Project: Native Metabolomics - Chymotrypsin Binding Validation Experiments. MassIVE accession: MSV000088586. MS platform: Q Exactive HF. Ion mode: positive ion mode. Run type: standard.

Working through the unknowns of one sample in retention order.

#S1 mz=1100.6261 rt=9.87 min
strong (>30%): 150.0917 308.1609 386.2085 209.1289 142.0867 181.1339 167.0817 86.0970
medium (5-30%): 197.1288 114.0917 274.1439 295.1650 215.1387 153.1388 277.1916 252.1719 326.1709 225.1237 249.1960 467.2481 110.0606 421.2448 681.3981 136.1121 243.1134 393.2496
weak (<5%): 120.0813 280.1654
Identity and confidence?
Small ions: 167.0817 C8H11N2O2+, 150.0917 C9H12NO+, 142.0867 C7H12NO2+, 114.0917 C6H12NO+, 110.0606 C6H8NO+, 86.0970 C5H12N+.

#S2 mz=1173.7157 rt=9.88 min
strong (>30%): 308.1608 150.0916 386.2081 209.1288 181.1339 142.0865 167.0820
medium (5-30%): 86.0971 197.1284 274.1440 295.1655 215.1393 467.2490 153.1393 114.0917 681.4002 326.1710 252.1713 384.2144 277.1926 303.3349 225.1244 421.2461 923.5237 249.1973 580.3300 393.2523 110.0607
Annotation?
Small ions: 167.0820 C8H11N2O2+, 153.1393 C9H17N2+, 150.0916 C9H12NO+, 142.0865 C7H12NO2+, 114.0917 C6H12NO+, 110.0607 C6H8NO+, 86.0971 C5H12N+.

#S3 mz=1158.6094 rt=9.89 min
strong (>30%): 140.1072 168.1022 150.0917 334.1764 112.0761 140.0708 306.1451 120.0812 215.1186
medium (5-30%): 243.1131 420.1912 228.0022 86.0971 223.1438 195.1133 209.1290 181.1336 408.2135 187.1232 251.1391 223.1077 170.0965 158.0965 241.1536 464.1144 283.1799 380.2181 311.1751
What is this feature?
Small ions: 150.0917 C9H12NO+, 140.1072 C8H14NO+, 140.0708 C7H10NO2+, 120.0812 C8H10N+, 112.0761 C6H10NO+, 86.0971 C5H12N+.

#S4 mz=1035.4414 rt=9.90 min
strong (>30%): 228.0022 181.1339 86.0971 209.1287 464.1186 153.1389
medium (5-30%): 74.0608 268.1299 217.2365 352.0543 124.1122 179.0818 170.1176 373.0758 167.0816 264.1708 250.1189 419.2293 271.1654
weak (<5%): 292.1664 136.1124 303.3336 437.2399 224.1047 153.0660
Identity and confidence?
Small ions: 153.1389 C9H17N2+, 124.1122 C8H14N+, 86.0971 C5H12N+, 74.0608 C3H8NO+.

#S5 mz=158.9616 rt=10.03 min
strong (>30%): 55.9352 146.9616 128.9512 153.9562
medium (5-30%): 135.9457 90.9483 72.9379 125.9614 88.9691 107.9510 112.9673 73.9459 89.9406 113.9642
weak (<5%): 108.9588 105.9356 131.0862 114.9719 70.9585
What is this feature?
Reads as inorganic or metal-containing ion. (p = 0.80)

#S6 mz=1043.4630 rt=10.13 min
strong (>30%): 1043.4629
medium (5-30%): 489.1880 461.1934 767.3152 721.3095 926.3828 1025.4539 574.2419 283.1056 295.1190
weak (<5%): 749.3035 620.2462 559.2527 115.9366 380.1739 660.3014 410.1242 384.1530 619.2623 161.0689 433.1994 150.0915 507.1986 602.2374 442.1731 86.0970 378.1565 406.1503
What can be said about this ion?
Losses from the precursor: H2O to 1025.4539. Small ions: 86.0970 C5H12N+.

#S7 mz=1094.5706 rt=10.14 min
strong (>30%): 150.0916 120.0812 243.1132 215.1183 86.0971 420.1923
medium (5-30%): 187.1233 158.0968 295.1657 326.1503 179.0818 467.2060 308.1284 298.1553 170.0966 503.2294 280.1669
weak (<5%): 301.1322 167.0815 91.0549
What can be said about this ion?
Small ions: 158.0968 C11H12N+, 150.0916 C9H12NO+, 120.0812 C8H10N+, 86.0971 C5H12N+.

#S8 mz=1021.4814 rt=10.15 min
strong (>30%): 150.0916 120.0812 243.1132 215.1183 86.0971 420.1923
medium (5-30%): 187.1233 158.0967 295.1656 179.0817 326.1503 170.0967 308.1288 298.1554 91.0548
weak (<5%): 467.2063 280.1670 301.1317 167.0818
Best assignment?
Small ions: 170.0967 C12H12N+, 158.0967 C11H12N+, 150.0916 C9H12NO+, 120.0812 C8H10N+, 91.0548 C7H7+, 86.0971 C5H12N+.

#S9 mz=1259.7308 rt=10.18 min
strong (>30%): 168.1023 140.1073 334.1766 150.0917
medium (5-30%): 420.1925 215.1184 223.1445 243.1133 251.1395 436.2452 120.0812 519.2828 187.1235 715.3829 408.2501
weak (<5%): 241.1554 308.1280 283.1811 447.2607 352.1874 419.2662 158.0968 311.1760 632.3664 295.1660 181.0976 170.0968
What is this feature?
Small ions: 150.0917 C9H12NO+, 140.1073 C8H14NO+, 120.0812 C8H10N+.

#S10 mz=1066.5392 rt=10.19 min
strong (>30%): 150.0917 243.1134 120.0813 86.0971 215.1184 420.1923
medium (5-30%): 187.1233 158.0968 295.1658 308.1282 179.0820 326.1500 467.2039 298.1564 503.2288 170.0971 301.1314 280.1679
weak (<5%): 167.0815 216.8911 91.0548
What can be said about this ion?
Small ions: 170.0971 C12H12N+, 158.0968 C11H12N+, 150.0917 C9H12NO+, 120.0813 C8H10N+, 86.0971 C5H12N+.

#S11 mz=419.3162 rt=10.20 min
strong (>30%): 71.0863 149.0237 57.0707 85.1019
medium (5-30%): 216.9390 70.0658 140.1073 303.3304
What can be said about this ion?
Small ions: 149.0237 C8H5O3+, 140.1073 C8H14NO+, 85.1019 C6H13+, 71.0863 C5H11+, 70.0658 C4H8N+.

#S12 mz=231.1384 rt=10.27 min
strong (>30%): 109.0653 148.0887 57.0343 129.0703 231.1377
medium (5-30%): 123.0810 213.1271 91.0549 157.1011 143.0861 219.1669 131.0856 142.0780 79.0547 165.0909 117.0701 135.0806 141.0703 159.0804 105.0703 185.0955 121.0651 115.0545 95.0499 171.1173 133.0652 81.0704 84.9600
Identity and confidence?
Likely formula C15H18O2 ([M+H]+, ion C15H19O2+). (p = 0.76).
Ranked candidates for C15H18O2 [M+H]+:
  CCC(=O)C=CC=CC#CC#CCCCCO (in silico) 19%
  pentadeca-8,10,14-trien-4,6-diyne-3,12-diol, C=CCC(O)C=CC=CC#CC#CC(O)CC 5%
  none of these 76%

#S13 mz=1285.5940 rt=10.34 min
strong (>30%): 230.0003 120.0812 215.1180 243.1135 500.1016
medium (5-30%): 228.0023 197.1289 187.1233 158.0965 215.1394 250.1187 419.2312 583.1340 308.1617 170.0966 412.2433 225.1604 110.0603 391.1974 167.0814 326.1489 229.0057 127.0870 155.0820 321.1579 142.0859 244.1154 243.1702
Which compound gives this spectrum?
Small ions: 155.0820 C7H11N2O2+, 127.0870 C6H11N2O+, 120.0812 C8H10N+, 110.0603 C6H8NO+.

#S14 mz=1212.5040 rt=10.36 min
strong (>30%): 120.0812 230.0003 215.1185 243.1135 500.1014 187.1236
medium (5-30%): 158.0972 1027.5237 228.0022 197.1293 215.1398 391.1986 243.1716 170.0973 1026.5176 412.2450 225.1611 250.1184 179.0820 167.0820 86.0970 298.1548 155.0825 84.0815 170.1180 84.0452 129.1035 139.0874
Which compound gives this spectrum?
Small ions: 170.1180 C9H16NO2+, 170.0973 C12H12N+, 167.0820 C8H11N2O2+, 158.0972 C11H12N+, 155.0825 C7H11N2O2+, 120.0812 C8H10N+, 86.0970 C5H12N+, 84.0815 C5H10N+.

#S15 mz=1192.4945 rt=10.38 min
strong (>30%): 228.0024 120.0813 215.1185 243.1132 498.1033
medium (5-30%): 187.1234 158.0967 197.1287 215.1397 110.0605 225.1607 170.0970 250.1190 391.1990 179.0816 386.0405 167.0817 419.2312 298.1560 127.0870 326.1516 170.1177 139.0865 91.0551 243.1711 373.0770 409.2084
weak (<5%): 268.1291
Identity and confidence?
Small ions: 170.0970 C12H12N+, 167.0817 C8H11N2O2+, 158.0967 C11H12N+, 127.0870 C6H11N2O+, 120.0813 C8H10N+, 110.0605 C6H8NO+, 91.0551 C7H7+.

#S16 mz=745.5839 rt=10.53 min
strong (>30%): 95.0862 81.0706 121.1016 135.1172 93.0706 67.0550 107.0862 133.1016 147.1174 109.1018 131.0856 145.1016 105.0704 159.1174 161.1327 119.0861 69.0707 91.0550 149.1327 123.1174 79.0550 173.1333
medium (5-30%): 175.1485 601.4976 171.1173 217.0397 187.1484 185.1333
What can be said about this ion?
Tentative formulas, best first: C42H81O10+ (91% of fragment height). If right, neutral C42H80O10, [M+H]+. Assuming C42H81O10+: main product ions: 135.1172 C10H15+, 121.1016 C9H13+, 95.0862 C7H11+, 93.0706 C7H9+, 81.0706 C6H9+, 67.0550 C5H7+.

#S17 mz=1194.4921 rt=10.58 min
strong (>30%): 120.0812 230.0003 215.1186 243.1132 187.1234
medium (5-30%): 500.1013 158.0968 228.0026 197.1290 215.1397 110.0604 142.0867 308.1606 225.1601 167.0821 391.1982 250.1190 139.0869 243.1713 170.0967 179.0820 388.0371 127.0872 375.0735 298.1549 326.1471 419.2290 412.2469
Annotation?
Small ions: 170.0967 C12H12N+, 167.0821 C8H11N2O2+, 158.0968 C11H12N+, 142.0867 C7H12NO2+, 139.0869 C7H11N2O+, 127.0872 C6H11N2O+, 120.0812 C8H10N+, 110.0604 C6H8NO+.

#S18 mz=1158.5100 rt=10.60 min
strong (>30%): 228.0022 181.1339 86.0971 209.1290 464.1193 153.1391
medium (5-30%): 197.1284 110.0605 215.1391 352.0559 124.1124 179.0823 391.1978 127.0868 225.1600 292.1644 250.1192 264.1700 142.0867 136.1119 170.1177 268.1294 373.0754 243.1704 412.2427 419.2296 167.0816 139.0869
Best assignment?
Small ions: 153.1391 C9H17N2+, 142.0867 C7H12NO2+, 139.0869 C7H11N2O+, 127.0868 C6H11N2O+, 124.1124 C8H14N+, 110.0605 C6H8NO+, 86.0971 C5H12N+.

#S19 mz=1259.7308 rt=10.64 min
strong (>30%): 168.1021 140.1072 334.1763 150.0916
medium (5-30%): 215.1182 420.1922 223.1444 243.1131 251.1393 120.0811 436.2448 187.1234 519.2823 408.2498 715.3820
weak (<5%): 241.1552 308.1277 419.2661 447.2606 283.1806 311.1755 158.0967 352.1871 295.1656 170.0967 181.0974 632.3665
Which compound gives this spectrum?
Small ions: 150.0916 C9H12NO+, 140.1072 C8H14NO+, 120.0811 C8H10N+.
